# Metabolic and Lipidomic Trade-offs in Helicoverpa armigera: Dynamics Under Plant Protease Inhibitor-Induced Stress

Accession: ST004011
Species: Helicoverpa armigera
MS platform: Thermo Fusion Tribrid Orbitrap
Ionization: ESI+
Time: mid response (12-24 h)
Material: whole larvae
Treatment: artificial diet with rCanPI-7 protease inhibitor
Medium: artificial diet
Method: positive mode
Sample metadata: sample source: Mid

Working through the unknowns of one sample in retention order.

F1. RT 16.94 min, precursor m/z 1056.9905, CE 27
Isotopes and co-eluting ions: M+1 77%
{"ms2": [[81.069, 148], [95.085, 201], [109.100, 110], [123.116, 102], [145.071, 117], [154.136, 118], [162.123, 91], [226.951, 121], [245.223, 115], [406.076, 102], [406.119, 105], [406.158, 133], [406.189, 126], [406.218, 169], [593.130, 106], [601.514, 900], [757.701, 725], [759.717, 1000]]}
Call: Tentative composition C68H130NO6+.
Peak assignments: 759.717 C50H95O4+; 757.701 C50H93O4+; 601.514 C39H69O4+; 245.223 C18H29+; 123.116 C9H15+; 109.100 C8H13+; 95.085 C7H11+; 81.069 C6H9+

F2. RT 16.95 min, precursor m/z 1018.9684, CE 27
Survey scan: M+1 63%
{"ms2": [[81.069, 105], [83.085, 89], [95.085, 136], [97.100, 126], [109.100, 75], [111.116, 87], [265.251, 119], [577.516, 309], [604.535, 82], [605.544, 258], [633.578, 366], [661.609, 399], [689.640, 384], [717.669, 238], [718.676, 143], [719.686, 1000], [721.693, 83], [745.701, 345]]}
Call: Tentative composition C65H126NO6+.

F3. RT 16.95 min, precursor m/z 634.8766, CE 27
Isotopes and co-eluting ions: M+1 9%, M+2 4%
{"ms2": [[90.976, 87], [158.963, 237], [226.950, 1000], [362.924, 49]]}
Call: Likely inorganic or metal-containing ion.
